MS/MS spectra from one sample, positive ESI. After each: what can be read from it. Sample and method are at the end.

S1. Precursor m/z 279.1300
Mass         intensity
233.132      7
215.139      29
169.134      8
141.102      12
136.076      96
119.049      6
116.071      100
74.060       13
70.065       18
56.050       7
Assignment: Fragments with one fitting formula: 116.071 C5H10NO2+, 74.060 C3H8NO+, 70.065 C4H8N+, 56.050 C3H6N+. Often a marker: 70.065 (proline immonium); isomers are possible. No formula scored well. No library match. It comes off at 0.7 min.

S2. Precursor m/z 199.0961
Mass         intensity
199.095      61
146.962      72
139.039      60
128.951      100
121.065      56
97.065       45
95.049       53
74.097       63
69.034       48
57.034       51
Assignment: Fragments with one fitting formula: 69.034 C4H5O+, 57.034 C3H5O+. No formula scored well. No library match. It comes off at 0.6 min.

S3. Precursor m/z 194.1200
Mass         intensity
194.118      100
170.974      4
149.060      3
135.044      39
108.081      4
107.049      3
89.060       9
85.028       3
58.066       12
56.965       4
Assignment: Ion C11H16NO2+, likely [M+H]+ of C11H15NO2; structure open. It comes off at 0.7 min.
Possible structures for C11H15NO2 [M+H]+ (probability): Butyl 4-aminobenzoate, CCCCOC(=O)c1ccc(N)cc1: 20%; pentyl pyridine-4-carboxylate, CCCCCOC(=O)c1ccncc1: 4%; none of these: 76%
Fragment ions: 194.118 precursor; 149.060 C9H9O2+ (C2H7N lost); 135.044 C8H7O2+ (C3H9N lost); 108.081 C7H10N+ (C4H6O2 lost); 107.049 C7H7O+ (C4H9NO lost); 85.028 C4H5O2+; 58.066 C3H8N+

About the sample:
Source given for the study: environmental samples
Mass spectrometer: Q Exactive
Study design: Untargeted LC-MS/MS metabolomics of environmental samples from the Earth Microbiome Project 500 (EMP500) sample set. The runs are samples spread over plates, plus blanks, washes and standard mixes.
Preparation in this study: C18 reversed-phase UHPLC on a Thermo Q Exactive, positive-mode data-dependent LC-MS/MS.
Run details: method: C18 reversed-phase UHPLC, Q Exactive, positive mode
Study: EMP 500 Metabolomics
Keywords: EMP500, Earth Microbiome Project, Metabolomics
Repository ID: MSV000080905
